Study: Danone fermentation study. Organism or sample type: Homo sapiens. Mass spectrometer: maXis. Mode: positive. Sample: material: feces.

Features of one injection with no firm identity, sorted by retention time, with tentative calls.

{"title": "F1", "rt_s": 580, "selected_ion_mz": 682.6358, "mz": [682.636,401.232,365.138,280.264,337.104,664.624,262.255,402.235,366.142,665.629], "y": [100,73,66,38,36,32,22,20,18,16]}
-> Ion formula C42H84NO5+; adduct and structure open.

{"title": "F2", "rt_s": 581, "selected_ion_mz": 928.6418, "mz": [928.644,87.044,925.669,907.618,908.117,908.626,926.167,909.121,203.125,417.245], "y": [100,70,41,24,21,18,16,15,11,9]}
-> By mass alone: 87.044 C4H7O2+.

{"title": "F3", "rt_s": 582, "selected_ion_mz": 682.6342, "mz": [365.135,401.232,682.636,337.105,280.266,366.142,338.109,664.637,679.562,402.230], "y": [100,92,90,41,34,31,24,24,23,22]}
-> Ion formula C42H84NO5+; adduct and structure open. A better scan would help confirm this.

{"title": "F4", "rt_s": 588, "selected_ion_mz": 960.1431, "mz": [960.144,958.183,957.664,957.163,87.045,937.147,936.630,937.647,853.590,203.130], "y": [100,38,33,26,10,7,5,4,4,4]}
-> By mass alone: 87.045 C4H7O2+.

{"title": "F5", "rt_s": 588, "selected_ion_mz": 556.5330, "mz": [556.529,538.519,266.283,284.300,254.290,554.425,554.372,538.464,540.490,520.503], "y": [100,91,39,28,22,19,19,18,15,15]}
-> Ion formula probably C34H70NO4+.

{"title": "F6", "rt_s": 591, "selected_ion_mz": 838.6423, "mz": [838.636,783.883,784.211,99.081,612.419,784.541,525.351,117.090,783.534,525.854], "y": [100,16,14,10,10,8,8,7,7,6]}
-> Ion formula probably C46H89NNaO10+. This ion alone may not settle the call.

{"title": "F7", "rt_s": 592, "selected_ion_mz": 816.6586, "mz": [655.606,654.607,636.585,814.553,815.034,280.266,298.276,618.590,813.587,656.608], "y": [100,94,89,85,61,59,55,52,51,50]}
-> Likely the lipid HexCer 40:1;O4 (C46H89NO10, [M+H]+).

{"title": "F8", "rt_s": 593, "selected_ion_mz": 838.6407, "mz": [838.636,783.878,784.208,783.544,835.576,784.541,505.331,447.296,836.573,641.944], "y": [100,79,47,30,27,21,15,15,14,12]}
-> Ion formula probably C46H89NNaO10+. This ion alone may not settle the call. Some main peaks are unassigned, so the spectrum may be mixed.

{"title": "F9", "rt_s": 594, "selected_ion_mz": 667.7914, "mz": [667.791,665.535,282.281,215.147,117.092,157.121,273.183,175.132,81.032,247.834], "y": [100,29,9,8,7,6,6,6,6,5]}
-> Reads as inorganic or metal-containing ion. A better scan would help confirm this.

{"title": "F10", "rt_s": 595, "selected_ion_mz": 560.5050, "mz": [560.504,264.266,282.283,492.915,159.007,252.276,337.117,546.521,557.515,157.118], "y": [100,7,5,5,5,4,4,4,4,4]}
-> Ion formula probably C36H66NO3+. A better scan would help confirm this.

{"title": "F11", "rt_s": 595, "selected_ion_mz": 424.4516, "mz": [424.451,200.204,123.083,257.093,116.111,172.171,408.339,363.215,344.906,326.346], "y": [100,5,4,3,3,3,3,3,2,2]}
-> Ion formula probably C28H58NO+. A better scan would help confirm this.

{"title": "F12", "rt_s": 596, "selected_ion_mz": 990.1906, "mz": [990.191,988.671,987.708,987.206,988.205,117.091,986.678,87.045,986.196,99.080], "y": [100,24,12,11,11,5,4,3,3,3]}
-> By mass alone: 117.091 C6H13O2+, 87.045 C4H7O2+.

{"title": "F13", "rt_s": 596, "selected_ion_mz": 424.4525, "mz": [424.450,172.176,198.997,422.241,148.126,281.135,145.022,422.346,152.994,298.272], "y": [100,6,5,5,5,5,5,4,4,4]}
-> Ion formula probably C28H58NO+. A better scan would help confirm this.

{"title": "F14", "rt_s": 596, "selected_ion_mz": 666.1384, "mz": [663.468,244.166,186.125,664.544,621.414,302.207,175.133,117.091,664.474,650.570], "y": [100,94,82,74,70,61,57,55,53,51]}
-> Reads as inorganic or metal-containing ion. A better scan would help confirm this.

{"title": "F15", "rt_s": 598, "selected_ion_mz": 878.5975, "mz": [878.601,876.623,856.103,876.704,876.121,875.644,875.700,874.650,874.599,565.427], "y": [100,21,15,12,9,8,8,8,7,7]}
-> Unassigned.

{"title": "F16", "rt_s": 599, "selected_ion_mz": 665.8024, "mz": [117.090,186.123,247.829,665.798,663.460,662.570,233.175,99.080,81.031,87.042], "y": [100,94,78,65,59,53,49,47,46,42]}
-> Reads as inorganic or metal-containing ion. A better scan would help confirm this.

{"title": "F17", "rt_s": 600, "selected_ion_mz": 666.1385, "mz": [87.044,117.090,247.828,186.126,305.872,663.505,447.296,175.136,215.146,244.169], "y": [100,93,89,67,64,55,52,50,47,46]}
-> Reads as inorganic or metal-containing ion. A better scan would help confirm this.

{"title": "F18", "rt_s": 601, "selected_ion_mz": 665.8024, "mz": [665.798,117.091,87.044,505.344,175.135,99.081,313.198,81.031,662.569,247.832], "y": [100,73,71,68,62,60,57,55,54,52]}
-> Reads as inorganic or metal-containing ion. A better scan would help confirm this.

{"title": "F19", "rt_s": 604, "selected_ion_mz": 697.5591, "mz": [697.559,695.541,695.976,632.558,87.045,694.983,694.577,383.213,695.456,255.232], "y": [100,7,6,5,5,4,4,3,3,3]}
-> By mass alone: 87.045 C4H7O2+.

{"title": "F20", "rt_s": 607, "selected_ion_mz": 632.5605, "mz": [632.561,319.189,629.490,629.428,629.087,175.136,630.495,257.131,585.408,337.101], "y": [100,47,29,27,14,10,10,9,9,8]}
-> Unknown.

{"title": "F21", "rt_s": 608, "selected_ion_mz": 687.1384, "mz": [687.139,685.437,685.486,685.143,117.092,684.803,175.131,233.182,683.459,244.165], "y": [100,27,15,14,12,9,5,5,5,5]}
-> By mass alone: 117.092 C6H13O2+.

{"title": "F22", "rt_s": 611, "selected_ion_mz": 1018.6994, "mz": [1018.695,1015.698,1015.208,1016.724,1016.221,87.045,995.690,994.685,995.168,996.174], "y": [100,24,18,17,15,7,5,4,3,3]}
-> By mass alone: 87.045 C4H7O2+.

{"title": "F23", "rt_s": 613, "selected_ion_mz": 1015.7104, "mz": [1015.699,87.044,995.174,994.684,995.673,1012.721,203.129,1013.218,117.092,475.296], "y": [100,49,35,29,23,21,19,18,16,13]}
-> By mass alone: 117.092 C6H13O2+, 87.044 C4H7O2+.

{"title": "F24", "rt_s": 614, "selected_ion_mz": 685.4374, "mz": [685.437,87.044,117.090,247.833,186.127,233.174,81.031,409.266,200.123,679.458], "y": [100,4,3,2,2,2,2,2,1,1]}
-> Ion formula probably C42H63NaO4P+. This ion alone may not settle the call.

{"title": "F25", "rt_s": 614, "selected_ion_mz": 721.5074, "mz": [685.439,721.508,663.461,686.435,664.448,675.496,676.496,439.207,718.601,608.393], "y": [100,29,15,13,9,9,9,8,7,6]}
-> Ion formula probably C44H70N2O4P+. This ion alone may not settle the call. Some main peaks are unassigned, so the spectrum may be mixed.

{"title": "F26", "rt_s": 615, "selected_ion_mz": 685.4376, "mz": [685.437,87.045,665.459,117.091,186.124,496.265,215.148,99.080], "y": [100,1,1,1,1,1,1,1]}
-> Ion formula probably C42H63NaO4P+. This ion alone may not settle the call.

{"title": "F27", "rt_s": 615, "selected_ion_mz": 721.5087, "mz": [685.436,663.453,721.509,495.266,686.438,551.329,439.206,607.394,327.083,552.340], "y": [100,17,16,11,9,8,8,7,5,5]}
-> Ion formula probably C44H70N2O4P+. This ion alone may not settle the call. Some main peaks are unassigned, so the spectrum may be mixed.

{"title": "F28", "rt_s": 615, "selected_ion_mz": 680.4811, "mz": [663.455,495.268,551.329,664.456,607.391,439.205,383.142,496.270,677.409,327.079], "y": [100,62,57,47,43,42,31,25,24,20], "assignment": ["C42H64O4P+ (NH3 lost)","C30H40O4P+","C34H48O4P+","","C38H56O4P+ (C4H11N lost)","C26H32O4P+","C22H24O4P+","","","C18H16O4P+"]}
-> [M+NH4]+ of C42H63O4P, probably Tris(2,4-di-tert-butylphenyl)phosphate, CC(C)(C)c1ccc(OP(=O)(Oc2ccc(C(C)(C)C)cc2C(C)(C)C)Oc2ccc(C(C)(C)C)cc2C(C)(C)C)c(C(C)(C)C)c1. Class: Organic phosphoric acids and derivatives.
Candidates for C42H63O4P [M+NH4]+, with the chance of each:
Tris(2,4-di-tert-butylphenyl)phosphate, CC(C)(C)c1ccc(OP(=O)(Oc2ccc(C(C)(C)C)cc2C(C)(C)C)Oc2ccc(C(C)(C)C)cc2C(C)(C)C)c(C(C)(C)C)c1 (0.80)
not listed (0.20)

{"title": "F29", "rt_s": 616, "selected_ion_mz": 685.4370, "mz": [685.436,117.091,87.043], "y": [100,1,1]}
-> Ion formula C42H63NaO4P+; adduct and structure open. This ion alone may not settle the call.

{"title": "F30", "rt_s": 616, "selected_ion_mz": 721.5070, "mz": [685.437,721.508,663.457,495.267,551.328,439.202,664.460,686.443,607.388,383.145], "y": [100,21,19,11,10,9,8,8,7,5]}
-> Ion formula probably C44H70N2O4P+. This ion alone may not settle the call. Some main peaks are unassigned, so the spectrum may be mixed.

{"title": "F31", "rt_s": 616, "selected_ion_mz": 680.4809, "mz": [663.455,495.266,664.459,551.330,439.206,607.392,365.137,327.080,552.336,383.140], "y": [100,49,49,42,41,39,25,20,19,18], "assignment": ["C42H64O4P+ (NH3 lost)","C30H40O4P+","","C34H48O4P+","C26H32O4P+","C38H56O4P+ (C4H11N lost)","","","","C22H24O4P+"]}
-> [M+NH4]+ of C42H63O4P, probably Tris(2,4-di-tert-butylphenyl)phosphate, CC(C)(C)c1ccc(OP(=O)(Oc2ccc(C(C)(C)C)cc2C(C)(C)C)Oc2ccc(C(C)(C)C)cc2C(C)(C)C)c(C(C)(C)C)c1.
Candidates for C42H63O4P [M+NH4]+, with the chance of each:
Tris(2,4-di-tert-butylphenyl)phosphate, CC(C)(C)c1ccc(OP(=O)(Oc2ccc(C(C)(C)C)cc2C(C)(C)C)Oc2ccc(C(C)(C)C)cc2C(C)(C)C)c(C(C)(C)C)c1 (0.82)
not listed (0.18)

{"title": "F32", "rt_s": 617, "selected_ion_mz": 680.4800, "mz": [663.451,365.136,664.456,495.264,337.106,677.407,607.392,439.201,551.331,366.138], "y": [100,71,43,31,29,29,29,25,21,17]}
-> Ion formula probably C42H67NO4P+. A better scan would help confirm this.

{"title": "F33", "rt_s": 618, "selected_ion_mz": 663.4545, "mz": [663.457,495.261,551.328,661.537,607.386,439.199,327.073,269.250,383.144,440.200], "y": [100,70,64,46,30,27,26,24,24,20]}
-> Tentatively Tris(2,4-di-tert-butylphenyl)phosphate, CC(C)(C)c1ccc(OP(=O)(Oc2ccc(C(C)(C)C)cc2C(C)(C)C)Oc2ccc(C(C)(C)C)cc2C(C)(C)C)c(C(C)(C)C)c1 (C42H63O4P, [M+H]+).

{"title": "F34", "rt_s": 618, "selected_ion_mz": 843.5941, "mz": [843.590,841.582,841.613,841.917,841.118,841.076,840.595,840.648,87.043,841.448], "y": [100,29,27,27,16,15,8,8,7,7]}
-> By mass alone: 87.043 C4H7O2+.
